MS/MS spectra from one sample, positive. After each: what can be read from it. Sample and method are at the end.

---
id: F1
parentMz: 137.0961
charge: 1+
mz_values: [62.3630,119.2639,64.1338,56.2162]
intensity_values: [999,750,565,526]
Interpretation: Ion formula C9H13O+; adduct and structure open. May be an in-source fragment. Some main peaks are unassigned, so the spectrum may be mixed. The spectrum may be mixed. RT 343 s. Energy setting: 40.

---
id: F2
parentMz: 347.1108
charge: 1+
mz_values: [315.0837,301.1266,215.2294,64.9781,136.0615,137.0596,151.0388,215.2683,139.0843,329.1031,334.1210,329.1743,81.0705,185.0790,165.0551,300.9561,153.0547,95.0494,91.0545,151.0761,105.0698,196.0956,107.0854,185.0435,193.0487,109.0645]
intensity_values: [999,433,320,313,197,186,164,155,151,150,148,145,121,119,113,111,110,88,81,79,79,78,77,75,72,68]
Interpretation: Small ions: 107.0854 C8H11+, 105.0698 C8H9+, 95.0494 C6H7O+, 91.0545 C7H7+, 81.0705 C6H9+. The spectrum may be mixed. RT 344 s. Energy setting: 40.

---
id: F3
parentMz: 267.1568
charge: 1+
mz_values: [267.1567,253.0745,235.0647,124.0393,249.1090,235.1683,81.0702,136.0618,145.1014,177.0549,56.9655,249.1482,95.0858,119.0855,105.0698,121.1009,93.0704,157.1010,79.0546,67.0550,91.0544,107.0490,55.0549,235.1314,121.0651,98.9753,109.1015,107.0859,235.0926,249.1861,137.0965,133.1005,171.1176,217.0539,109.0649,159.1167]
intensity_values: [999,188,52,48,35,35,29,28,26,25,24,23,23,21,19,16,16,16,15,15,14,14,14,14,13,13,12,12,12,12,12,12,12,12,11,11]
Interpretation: Ion formula probably C13H24NaO4+. The call may need more than this one scan. The spectrum may be mixed. RT 345 s. Energy setting: 40.

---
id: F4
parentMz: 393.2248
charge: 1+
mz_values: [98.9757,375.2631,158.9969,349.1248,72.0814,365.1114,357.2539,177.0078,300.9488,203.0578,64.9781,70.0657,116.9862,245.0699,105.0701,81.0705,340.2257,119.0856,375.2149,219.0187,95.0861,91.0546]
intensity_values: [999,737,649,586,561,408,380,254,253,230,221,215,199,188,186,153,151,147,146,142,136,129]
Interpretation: Small ions: 119.0856 C9H11+, 105.0701 C8H9+, 95.0861 C7H11+, 91.0546 C7H7+, 81.0705 C6H9+, 72.0814 C4H10N+, 70.0657 C4H8N+. Often a marker: 70.0657 (proline immonium); isomers are possible. The spectrum may be mixed. RT 343 s. Energy setting: 40.

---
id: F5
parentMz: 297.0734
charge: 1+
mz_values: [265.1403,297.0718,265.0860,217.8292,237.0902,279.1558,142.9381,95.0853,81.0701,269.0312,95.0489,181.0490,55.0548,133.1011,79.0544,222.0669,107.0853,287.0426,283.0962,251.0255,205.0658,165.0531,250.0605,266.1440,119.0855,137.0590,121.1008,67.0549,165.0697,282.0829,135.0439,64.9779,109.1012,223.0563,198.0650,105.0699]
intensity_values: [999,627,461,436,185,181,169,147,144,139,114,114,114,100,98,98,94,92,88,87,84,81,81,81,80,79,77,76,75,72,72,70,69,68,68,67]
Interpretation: Ion formula probably C15H14NaO5+. The spectrum may be mixed. RT 343 s. Energy setting: 40.

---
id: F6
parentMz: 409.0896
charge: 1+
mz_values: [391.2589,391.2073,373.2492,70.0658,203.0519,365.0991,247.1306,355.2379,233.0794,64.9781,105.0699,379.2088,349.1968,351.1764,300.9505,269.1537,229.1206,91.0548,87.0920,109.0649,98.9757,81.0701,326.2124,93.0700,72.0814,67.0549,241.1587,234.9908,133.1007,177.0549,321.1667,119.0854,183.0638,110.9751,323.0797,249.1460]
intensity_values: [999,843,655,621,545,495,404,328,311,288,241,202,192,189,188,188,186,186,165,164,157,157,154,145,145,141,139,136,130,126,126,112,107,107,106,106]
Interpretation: Small ions: 133.1007 C10H13+, 119.0854 C9H11+, 105.0699 C8H9+, 93.0700 C7H9+, 91.0548 C7H7+, 87.0920 C4H11N2+, 81.0701 C6H9+, 72.0814 C4H10N+, 70.0658 C4H8N+, 67.0549 C5H7+. Often a marker: 91.0548 (benzyl or tropylium), 70.0658 (proline immonium); isomers are possible. The spectrum may be mixed. RT 342 s. Energy setting: 40.

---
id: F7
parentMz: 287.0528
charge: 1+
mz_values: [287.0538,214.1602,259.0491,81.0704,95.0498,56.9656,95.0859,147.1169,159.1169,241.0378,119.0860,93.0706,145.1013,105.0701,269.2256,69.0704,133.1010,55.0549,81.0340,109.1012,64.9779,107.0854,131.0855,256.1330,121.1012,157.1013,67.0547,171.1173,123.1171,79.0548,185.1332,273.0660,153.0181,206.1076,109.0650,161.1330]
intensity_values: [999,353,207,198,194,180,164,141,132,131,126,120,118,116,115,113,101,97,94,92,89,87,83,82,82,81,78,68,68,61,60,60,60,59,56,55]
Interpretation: Ion formula C13H12NaO6+; adduct and structure open. Another ion of the same compound would help confirm this. The spectrum may be mixed. RT 343 s. Energy setting: 40.

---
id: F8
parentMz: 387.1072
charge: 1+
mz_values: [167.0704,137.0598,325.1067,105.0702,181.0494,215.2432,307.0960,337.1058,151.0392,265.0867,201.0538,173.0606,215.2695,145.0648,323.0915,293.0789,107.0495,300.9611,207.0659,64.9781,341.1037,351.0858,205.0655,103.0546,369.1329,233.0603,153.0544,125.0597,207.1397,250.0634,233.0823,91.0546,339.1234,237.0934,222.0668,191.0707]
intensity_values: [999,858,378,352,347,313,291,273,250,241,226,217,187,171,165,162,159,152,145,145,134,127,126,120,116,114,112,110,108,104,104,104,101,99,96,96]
label: ["C9H11O3+","C8H9O2+","C19H17O5+ (CH2O3 lost)","C8H9+","C9H9O4+",null,"C19H15O4+ (CH4O4 lost)",null,"C8H7O3+","C17H13O3+ (C3H6O5 lost)",null,"C11H9O2+",null,"C10H9O+","C19H15O5+ (CH2O2 + H2O lost)",null,"C7H7O+",null,"C11H11O4+ (C9H8O4 lost)",null,"C19H17O6+ (CH2O2 lost)","C20H15O6+ (2 H2O lost)","C15H9O+ (C5H10O7 lost)","C8H7+",null,"C16H9O2+ (C4H10O6 lost)","C8H9O3+","C7H9O2+",null,"C16H10O3+•","C13H13O4+ (C7H6O4 lost)","C7H7+",null,null,null,"C11H11O3+ (C9H8O5 lost)"]
Interpretation: Likely formula C20H18O8 ([M+H]+, ion C20H19O8+). The spectrum may be mixed. RT 343 s. Energy setting: 40.
Possible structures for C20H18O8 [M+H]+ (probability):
0.08 DCA-CC, COc1cc(C2Oc3c(OC)cc(C=CC(=O)O)cc3C2C(=O)O)ccc1O
0.07 Dehydrodiferulic dilactone, COc1cc(C2OC(=O)C3C(c4ccc(O)c(OC)c4)OC(=O)C23)ccc1O
0.85 something else

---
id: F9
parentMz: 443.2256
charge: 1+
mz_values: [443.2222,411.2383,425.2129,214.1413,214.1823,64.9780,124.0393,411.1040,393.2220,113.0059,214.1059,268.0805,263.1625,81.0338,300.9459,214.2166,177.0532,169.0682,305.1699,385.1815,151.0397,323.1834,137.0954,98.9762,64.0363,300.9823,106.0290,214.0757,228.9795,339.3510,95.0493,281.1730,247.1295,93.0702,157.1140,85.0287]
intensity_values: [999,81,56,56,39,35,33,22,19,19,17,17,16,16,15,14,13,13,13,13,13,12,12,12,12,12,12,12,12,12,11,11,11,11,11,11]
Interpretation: Small ions: 93.0702 C7H9+, 85.0287 C4H5O2+, 81.0338 C5H5O+. The spectrum may be mixed. RT 343 s. Energy setting: 40.

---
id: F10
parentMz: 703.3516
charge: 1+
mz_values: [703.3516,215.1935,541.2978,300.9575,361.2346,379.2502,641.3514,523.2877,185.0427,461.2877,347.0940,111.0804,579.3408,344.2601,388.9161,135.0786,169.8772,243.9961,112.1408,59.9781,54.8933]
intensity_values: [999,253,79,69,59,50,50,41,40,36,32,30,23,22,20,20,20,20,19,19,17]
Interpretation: Mass differences fit C6H10O5 to 541.2978, C6H12O6 to 523.2877. RT 344 s. Energy setting: 40.

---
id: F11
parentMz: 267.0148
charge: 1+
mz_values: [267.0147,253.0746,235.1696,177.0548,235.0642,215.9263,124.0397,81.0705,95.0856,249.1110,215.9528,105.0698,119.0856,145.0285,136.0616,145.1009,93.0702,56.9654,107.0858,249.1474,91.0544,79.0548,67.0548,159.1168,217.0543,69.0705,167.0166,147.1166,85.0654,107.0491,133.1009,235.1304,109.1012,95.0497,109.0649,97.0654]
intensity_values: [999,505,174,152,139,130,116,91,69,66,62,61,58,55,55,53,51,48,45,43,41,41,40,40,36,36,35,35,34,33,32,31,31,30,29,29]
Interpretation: Small ions: 91.0544 C7H7+. The spectrum may be mixed. RT 343 s. Energy setting: 40.

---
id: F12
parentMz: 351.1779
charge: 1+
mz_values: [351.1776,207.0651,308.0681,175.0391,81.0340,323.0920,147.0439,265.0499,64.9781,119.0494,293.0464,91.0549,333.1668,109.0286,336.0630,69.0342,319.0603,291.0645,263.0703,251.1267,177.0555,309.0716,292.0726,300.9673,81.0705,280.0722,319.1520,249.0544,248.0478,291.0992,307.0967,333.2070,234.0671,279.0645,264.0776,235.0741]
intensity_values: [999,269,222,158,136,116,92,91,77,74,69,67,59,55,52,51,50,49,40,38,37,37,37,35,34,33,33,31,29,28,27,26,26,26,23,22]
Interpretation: Small ions: 91.0549 C7H7+, 81.0705 C6H9+, 81.0340 C5H5O+, 69.0342 C4H5O+. Often a marker: 91.0549 (benzyl or tropylium); isomers are possible. The spectrum may be mixed. RT 344 s. Energy setting: 40.

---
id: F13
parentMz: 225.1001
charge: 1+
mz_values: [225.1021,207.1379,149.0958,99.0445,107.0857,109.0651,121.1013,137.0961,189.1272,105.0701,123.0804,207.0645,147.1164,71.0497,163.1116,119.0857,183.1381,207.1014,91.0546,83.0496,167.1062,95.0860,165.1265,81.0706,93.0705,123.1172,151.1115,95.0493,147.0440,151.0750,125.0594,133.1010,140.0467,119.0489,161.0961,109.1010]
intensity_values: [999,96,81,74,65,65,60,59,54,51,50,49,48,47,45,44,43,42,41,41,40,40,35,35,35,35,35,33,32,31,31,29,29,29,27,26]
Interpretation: Small ions: 133.1010 C10H13+, 121.1013 C9H13+, 119.0857 C9H11+, 109.1010 C8H13+, 109.0651 C7H9O+, 107.0857 C8H11+, 105.0701 C8H9+, 95.0860 C7H11+, 93.0705 C7H9+, 91.0546 C7H7+, 83.0496 C5H7O+, 81.0706 C6H9+, 71.0497 C4H7O+. Often a marker: 91.0546 (benzyl or tropylium); isomers are possible. RT 344 s. Energy setting: 40.

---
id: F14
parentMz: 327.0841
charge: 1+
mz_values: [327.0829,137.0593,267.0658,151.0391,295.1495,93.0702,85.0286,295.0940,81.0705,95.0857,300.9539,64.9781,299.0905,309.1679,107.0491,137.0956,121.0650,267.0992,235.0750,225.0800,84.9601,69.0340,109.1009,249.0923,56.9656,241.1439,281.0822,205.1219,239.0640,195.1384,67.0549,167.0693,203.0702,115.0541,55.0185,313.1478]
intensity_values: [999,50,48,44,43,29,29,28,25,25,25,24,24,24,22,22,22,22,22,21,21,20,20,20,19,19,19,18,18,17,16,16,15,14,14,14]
label: ["C16H16NaO6+ precursor","C8H9O2+ (C8H7NaO4 lost)","C16H11O4+ (H5NaO2 lost)","C8H7O3+ (C8H9NaO3 lost)",null,"C7H9+","C4H5O2+",null,"C6H9+","C7H11+",null,null,"C15H16NaO5+ (CO lost)",null,"C7H7O+","C9H13O+ (C7H3NaO5 lost)","C8H9O+",null,"C16H11O2+ (H5NaO4 lost)",null,null,"C4H5O+","C8H13+",null,null,null,null,null,null,null,"C5H7+",null,"C12H11O3+ (C4H5NaO3 lost)","C9H7+","C3H3O+",null]
Interpretation: Ion formula probably C16H16NaO6+. The spectrum may be mixed. RT 343 s. Energy setting: 40.

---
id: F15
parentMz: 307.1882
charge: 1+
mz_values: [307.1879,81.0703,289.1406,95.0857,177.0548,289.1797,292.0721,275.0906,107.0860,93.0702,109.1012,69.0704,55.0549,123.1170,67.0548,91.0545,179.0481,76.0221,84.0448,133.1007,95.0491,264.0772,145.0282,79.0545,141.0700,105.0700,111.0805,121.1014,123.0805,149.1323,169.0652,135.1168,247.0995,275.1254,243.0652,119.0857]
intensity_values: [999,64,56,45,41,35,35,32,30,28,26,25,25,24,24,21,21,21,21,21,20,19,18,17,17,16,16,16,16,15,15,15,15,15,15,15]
label: ["C16H28NaO4+ precursor","C6H9+",null,"C7H11+",null,"C16H26NaO3+ (H2O lost)",null,null,"C8H11+","C7H9+","C8H13+ (C8H15NaO4 lost)","C5H9+","C4H7+","C9H15+ (C7H13NaO4 lost)","C5H7+","C7H7+",null,null,null,"C10H13+ (C6H15NaO4 lost)","C6H7O+",null,null,"C6H7+","C11H9+ (C5H19NaO4 lost)","C8H9+","C7H11O+ (C9H17NaO3 lost)","C9H13+ (C7H15NaO4 lost)","C8H11O+ (C8H17NaO3 lost)","C11H17+ (C5H11NaO4 lost)",null,"C10H15+ (C6H13NaO4 lost)",null,null,null,"C9H11+ (C7H17NaO4 lost)"]
Interpretation: Ion formula probably C16H28NaO4+. The call may need more than this one scan. The spectrum may be mixed. RT 345 s. Energy setting: 40.

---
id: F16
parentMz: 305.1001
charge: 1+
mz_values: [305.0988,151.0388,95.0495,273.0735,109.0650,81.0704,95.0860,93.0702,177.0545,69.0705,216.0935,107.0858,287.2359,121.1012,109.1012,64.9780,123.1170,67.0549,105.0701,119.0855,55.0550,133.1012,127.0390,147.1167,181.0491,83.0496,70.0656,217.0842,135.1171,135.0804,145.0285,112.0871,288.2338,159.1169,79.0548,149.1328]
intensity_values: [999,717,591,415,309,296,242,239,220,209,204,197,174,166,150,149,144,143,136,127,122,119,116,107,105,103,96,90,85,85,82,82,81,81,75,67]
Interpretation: Small ions: 159.1169 C12H15+, 149.1328 C11H17+, 147.1167 C11H15+, 135.1171 C10H15+, 133.1012 C10H13+, 123.1170 C9H15+, 121.1012 C9H13+, 119.0855 C9H11+, 112.0871 C5H10N3+, 109.1012 C8H13+, 107.0858 C8H11+, 105.0701 C8H9+, 95.0860 C7H11+, 95.0495 C6H7O+, 93.0702 C7H9+, 83.0496 C5H7O+, 81.0704 C6H9+, 79.0548 C6H7+, 70.0656 C4H8N+, 69.0705 C5H9+, 67.0549 C5H7+, 55.0550 C4H7+. The spectrum may be mixed. RT 343 s. Energy setting: 40.

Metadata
Sample origin: Triticum aestivum
Mass spectrometer: Thermo Q Exactive HF-X Orbitrap
Material: grain
Extract: 80% methanol
Method: positive polarity, C18
Strain: Zhengmai 7698
This injection: sample source: wheat grains; cultivar: ZM7698
Study: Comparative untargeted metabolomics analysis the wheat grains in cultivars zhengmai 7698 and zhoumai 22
